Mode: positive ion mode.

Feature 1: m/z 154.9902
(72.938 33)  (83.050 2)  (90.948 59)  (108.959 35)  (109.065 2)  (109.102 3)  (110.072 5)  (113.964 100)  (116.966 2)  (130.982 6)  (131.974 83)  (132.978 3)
Reads as inorganic or metal-containing ion. Estimated probability 0.80. Retention 37 s.

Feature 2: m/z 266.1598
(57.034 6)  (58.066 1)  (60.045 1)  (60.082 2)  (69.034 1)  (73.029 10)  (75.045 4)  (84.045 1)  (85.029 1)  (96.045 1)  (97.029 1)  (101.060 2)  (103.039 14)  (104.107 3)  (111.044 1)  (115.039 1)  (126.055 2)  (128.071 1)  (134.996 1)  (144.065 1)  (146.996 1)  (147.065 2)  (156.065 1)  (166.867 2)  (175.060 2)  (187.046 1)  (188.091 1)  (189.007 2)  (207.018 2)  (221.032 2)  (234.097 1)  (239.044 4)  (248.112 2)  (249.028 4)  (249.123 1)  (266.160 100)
Best ion formula, uncertain: C11H24NO6+. Estimated probability 0.80. Retention 83 s.
Ranked candidates for C11H24NO6 [M]+: C[N+](C)(C)CCOC1OC(CO)C(O)C(O)C1O, p=0.27 | C[N+](C)(C)CCOCC1OC(O)C(O)C(O)C1O, p=0.04 | not listed, p=0.69
Assigned peaks: m/z 266.160 C11H24NO6+ (precursor) | m/z 188.091 C8H14NO4+ | m/z 147.065 C6H11O4+ | m/z 144.065 C6H10NO3+ | m/z 128.071 C6H10NO2+ | m/z 126.055 C6H8NO2+ | m/z 115.039 C5H7O3+ | m/z 111.044 C6H7O2+ | m/z 104.107 C5H14NO+ | m/z 103.039 C4H7O3+ | m/z 101.060 C5H9O2+ | m/z 97.029 C5H5O2+ | m/z 96.045 C5H6NO+ | m/z 85.029 C4H5O2+ | m/z 84.045 C4H6NO+ | m/z 75.045 C3H7O2+ | m/z 73.029 C3H5O2+ | m/z 69.034 C4H5O+ | m/z 60.082 C3H10N+ | m/z 60.045 C2H6NO+ | m/z 58.066 C3H8N+ | m/z 57.034 C3H5O+

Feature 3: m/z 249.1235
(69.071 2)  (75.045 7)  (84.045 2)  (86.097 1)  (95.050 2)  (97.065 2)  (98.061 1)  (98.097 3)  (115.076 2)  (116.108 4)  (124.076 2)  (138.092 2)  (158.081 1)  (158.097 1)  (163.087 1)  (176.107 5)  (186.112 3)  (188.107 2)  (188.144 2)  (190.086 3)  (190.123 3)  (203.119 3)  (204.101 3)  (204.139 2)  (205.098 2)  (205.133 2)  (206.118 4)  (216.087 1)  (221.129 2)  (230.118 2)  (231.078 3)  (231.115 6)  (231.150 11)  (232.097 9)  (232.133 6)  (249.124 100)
Best ion formula, uncertain: C13H17N2O3+. Estimated probability 0.81. Retention 170 s.
Assigned peaks: m/z 249.124 C13H17N2O3+ (precursor) | m/z 232.097 C13H14NO3+ | m/z 231.115 C13H15N2O2+ | m/z 221.129 C12H17N2O2+ | m/z 206.118 C12H16NO2+ | m/z 205.098 C11H13N2O2+ | m/z 203.119 C12H15N2O+ | m/z 190.123 C12H16NO+ | m/z 190.086 C11H12NO2+ | m/z 188.107 C12H14NO+ | m/z 176.107 C11H14NO+ | m/z 163.087 C9H11N2O+ | m/z 158.097 C11H12N+ | m/z 158.081 C7H12NO3+ | m/z 138.092 C8H12NO+ | m/z 124.076 C7H10NO+ | m/z 115.076 C6H11O2+ | m/z 98.097 C6H12N+ | m/z 98.061 C5H8NO+ | m/z 97.065 C6H9O+ | m/z 95.050 C6H7O+ | m/z 86.097 C5H12N+ | m/z 84.045 C4H6NO+ | m/z 75.045 C3H7O2+ | m/z 69.071 C5H9+

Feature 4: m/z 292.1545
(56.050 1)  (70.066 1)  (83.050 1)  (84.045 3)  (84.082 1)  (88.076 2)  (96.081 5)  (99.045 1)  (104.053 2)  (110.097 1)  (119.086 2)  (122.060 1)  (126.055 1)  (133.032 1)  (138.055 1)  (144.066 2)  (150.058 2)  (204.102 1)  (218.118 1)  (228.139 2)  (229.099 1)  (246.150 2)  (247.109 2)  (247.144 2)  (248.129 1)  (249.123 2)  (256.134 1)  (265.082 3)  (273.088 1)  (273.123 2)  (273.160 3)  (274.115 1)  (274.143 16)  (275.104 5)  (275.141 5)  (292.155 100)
Best ion formula, uncertain: C16H22NO4+. Retention 173 s.

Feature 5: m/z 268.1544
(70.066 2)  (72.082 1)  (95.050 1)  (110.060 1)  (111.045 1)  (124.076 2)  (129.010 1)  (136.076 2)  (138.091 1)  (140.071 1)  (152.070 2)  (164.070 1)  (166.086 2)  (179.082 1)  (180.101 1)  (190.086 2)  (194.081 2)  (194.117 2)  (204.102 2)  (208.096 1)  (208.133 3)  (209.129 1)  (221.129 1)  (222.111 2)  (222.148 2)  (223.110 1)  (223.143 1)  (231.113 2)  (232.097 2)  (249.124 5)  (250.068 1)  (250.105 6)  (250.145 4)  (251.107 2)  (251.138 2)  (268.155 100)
Best ion formula, uncertain: C14H22NO4+. Retention 175 s.

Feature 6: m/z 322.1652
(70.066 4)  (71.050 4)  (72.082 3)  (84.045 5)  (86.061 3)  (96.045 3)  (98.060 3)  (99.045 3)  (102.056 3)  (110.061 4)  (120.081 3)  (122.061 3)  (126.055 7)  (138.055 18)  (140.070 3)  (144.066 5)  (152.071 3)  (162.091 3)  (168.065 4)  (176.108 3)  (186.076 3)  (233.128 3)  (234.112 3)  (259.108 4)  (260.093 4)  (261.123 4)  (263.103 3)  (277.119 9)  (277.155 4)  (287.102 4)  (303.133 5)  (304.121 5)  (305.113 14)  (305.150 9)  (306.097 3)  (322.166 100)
Best ion formula, uncertain: C17H24NO5+. This spectrum alone may not be enough to confirm it. Estimated probability 0.64. Retention 175 s.
Assigned peaks: m/z 322.166 C17H24NO5+ (precursor) | m/z 260.093 C14H14NO4+ | m/z 186.076 C8H12NO4+ | m/z 176.108 C11H14NO+ | m/z 168.065 C8H10NO3+ | m/z 162.091 C10H12NO+ | m/z 152.071 C8H10NO2+ | m/z 144.066 C6H10NO3+ | m/z 140.070 C7H10NO2+ | m/z 138.055 C7H8NO2+ | m/z 126.055 C6H8NO2+ | m/z 122.061 C7H8NO+ | m/z 120.081 C8H10N+ | m/z 110.061 C6H8NO+ | m/z 102.056 C4H8NO2+ | m/z 99.045 C5H7O2+ | m/z 98.060 C5H8NO+ | m/z 96.045 C5H6NO+ | m/z 86.061 C4H8NO+ | m/z 84.045 C4H6NO+ | m/z 72.082 C4H10N+ | m/z 71.050 C4H7O+ | m/z 70.066 C4H8N+

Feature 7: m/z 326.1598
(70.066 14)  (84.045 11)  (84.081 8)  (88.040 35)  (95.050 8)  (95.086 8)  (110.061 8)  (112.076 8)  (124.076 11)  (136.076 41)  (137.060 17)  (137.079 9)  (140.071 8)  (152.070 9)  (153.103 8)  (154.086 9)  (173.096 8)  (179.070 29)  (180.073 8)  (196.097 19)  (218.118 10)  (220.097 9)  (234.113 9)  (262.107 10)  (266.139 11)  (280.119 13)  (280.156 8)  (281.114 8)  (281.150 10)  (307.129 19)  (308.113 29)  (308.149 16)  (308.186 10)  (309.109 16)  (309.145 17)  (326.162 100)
Best ion formula, uncertain: C16H24NO6+. Estimated probability 0.88. Retention 204 s.
Assigned peaks: m/z 326.162 C16H24NO6+ (precursor) | m/z 308.149 C16H22NO5+ | m/z 280.156 C15H22NO4+ | m/z 280.119 C14H18NO5+ | m/z 266.139 C14H20NO4+ | m/z 234.113 C13H16NO3+ | m/z 220.097 C12H14NO3+ | m/z 218.118 C13H16NO2+ | m/z 196.097 C10H14NO3+ | m/z 179.070 C10H11O3+ | m/z 173.096 C12H13O+ | m/z 154.086 C8H12NO2+ | m/z 152.070 C8H10NO2+ | m/z 140.071 C7H10NO2+ | m/z 137.060 C8H9O2+ | m/z 136.076 C8H10NO+ | m/z 124.076 C7H10NO+ | m/z 112.076 C6H10NO+ | m/z 110.061 C6H8NO+ | m/z 95.086 C7H11+ | m/z 95.050 C6H7O+ | m/z 88.040 C3H6NO2+ | m/z 84.081 C5H10N+ | m/z 84.045 C4H6NO+ | m/z 70.066 C4H8N+

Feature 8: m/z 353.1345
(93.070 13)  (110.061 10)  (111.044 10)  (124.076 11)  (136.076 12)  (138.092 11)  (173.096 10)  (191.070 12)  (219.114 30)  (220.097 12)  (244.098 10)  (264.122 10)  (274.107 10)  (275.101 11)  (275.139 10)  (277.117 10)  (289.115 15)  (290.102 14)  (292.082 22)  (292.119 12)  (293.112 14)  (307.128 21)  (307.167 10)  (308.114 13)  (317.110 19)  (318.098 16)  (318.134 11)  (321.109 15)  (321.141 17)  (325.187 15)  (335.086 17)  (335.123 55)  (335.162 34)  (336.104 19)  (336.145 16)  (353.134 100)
Best ion formula, uncertain: C16H21N2O7+. Retention 208 s.

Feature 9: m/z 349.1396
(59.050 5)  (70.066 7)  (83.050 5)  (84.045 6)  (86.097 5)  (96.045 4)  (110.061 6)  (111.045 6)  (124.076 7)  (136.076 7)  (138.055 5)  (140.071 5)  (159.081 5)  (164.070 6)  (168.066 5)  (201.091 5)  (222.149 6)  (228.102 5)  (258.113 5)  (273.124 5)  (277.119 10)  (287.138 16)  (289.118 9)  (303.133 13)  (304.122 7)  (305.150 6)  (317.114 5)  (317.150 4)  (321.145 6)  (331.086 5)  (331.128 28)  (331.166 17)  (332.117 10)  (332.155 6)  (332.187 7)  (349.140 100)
The ion is C17H21N2O6+. This scan alone may not settle the call. Estimated probability 0.96. Retention 211 s.
Assigned peaks: m/z 349.140 C17H21N2O6+ (precursor) | m/z 321.145 C16H21N2O5+ | m/z 317.114 C16H17N2O5+ | m/z 305.150 C16H21N2O4+ | m/z 277.119 C14H17N2O4+ | m/z 273.124 C15H17N2O3+ | m/z 258.113 C15H16NO3+ | m/z 228.102 C14H14NO2+ | m/z 201.091 C13H13O2+ | m/z 168.066 C8H10NO3+ | m/z 164.070 C9H10NO2+ | m/z 159.081 C11H11O+ | m/z 140.071 C7H10NO2+ | m/z 138.055 C7H8NO2+ | m/z 136.076 C8H10NO+ | m/z 124.076 C7H10NO+ | m/z 111.045 C6H7O2+ | m/z 110.061 C6H8NO+ | m/z 96.045 C5H6NO+ | m/z 86.097 C5H12N+ | m/z 84.045 C4H6NO+ | m/z 83.050 C5H7O+ | m/z 70.066 C4H8N+ | m/z 59.050 C3H7O+

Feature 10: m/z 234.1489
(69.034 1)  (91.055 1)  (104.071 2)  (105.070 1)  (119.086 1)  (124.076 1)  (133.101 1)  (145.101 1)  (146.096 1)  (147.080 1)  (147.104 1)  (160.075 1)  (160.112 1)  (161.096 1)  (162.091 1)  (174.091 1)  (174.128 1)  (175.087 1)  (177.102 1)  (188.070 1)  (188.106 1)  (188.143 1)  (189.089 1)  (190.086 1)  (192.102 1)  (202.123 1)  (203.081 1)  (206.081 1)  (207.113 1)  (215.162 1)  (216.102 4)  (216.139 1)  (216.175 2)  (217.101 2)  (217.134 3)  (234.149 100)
Best ion formula, uncertain: C14H20NO2+. Retention 222 s.

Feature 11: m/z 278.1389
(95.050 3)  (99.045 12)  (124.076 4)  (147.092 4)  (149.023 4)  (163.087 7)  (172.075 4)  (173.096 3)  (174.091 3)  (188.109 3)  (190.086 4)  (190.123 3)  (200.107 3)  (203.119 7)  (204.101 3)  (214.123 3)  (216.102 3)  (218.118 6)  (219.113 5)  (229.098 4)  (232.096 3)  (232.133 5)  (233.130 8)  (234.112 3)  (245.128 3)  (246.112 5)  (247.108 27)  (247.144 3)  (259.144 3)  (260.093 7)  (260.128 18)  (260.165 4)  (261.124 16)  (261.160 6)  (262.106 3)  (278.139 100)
C15H20NO4+; most likely C15H19NO4 as [M+H]+. No structure assigned. Retention 222 s.

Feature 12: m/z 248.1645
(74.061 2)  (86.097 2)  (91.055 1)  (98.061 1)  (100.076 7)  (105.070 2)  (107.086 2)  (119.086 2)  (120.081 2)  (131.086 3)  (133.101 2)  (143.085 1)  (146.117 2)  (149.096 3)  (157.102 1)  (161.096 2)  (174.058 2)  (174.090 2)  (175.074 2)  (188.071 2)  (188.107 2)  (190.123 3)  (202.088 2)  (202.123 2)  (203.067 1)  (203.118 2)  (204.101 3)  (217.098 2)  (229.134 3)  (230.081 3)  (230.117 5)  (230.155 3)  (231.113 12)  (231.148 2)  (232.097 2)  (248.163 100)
Precursor loses H2O to 230.155, C2H6O to 202.123, C3H9NO2 to 157.102. Fragments with one fitting formula: 157.102 C12H13+, 149.096 C10H13O+, 143.085 C11H11+, 131.086 C10H11+, 120.081 C8H10N+, 119.086 C9H11+, 107.086 C8H11+, 105.070 C8H9+, 100.076 C5H10NO+, 98.061 C5H8NO+, 91.055 C7H7+, 86.097 C5H12N+, 74.061 C3H8NO+. Often a marker: 120.081 (phenylalanine immonium), 86.097 (leucine or isoleucine immonium); isomers are possible. No formula scored well. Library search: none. Retention 223 s.

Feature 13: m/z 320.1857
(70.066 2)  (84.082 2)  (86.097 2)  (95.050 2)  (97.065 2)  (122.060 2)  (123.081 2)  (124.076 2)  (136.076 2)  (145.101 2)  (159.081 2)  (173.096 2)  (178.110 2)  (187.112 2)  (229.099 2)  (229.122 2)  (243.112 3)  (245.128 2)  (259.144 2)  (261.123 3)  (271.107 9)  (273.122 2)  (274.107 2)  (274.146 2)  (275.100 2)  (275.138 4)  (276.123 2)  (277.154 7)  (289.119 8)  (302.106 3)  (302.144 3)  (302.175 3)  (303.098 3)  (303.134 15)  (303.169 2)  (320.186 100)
The ion is C18H26NO4+. This ion alone may not settle the call. Retention 225 s.

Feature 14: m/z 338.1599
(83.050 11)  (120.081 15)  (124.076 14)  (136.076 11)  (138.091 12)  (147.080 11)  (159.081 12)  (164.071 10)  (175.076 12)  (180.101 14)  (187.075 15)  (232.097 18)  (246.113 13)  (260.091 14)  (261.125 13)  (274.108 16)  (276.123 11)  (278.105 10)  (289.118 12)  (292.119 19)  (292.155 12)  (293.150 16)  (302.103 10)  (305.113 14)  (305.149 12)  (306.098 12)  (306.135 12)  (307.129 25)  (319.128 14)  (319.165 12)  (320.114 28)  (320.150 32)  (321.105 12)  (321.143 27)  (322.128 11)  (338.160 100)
Best ion formula, uncertain: C17H24NO6+. Estimated probability 0.72. Retention 248 s.
Assigned peaks: m/z 338.160 C17H24NO6+ (precursor) | m/z 320.150 C17H22NO5+ | m/z 306.135 C16H20NO5+ | m/z 292.155 C16H22NO4+ | m/z 292.119 C15H18NO5+ | m/z 276.123 C15H18NO4+ | m/z 274.108 C15H16NO4+ | m/z 246.113 C14H16NO3+ | m/z 232.097 C13H14NO3+ | m/z 187.075 C12H11O2+ | m/z 175.076 C11H11O2+ | m/z 164.071 C9H10NO2+ | m/z 159.081 C11H11O+ | m/z 147.080 C10H11O+ | m/z 138.091 C8H12NO+ | m/z 136.076 C8H10NO+ | m/z 124.076 C7H10NO+ | m/z 120.081 C8H10N+ | m/z 83.050 C5H7O+

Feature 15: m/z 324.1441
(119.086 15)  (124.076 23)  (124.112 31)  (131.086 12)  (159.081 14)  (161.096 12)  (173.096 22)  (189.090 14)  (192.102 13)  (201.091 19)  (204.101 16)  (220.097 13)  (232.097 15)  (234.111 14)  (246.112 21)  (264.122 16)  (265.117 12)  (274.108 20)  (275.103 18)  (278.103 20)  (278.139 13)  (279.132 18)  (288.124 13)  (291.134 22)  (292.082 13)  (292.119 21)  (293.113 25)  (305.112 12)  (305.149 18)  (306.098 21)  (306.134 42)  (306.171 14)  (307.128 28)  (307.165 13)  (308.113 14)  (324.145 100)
Best ion formula, uncertain: C16H22NO6+. Estimated probability 0.88. Retention 250 s.
Assigned peaks: m/z 324.145 C16H22NO6+ (precursor) | m/z 308.113 C15H18NO6+ | m/z 306.134 C16H20NO5+ | m/z 292.119 C15H18NO5+ | m/z 288.124 C16H18NO4+ | m/z 278.139 C15H20NO4+ | m/z 278.103 C14H16NO5+ | m/z 274.108 C15H16NO4+ | m/z 232.097 C13H14NO3+ | m/z 220.097 C12H14NO3+ | m/z 201.091 C13H13O2+ | m/z 192.102 C11H14NO2+ | m/z 173.096 C12H13O+ | m/z 161.096 C11H13O+ | m/z 159.081 C11H11O+ | m/z 131.086 C10H11+ | m/z 124.112 C8H14N+ | m/z 124.076 C7H10NO+ | m/z 119.086 C9H11+

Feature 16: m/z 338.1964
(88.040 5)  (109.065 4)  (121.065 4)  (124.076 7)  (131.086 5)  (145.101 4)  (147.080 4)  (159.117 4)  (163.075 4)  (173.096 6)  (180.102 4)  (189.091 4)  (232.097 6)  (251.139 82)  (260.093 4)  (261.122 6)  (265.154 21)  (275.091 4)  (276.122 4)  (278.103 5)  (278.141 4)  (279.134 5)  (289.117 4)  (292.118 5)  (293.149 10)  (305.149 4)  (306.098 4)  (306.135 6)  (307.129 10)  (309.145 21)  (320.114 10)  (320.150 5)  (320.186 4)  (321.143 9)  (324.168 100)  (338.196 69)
Best ion formula, uncertain: C18H28NO5+. This ion alone may not settle the call. Much of the strong signal is not assigned to this ion. Retention 256 s.

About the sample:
Listed for the study as a whole: Synechococcus, environmental samples
MS platform: Q Exactive
Method: Pos mode, MS2
Project: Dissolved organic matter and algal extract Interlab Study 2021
Tags: Marine water, Phytoplankton
Accession: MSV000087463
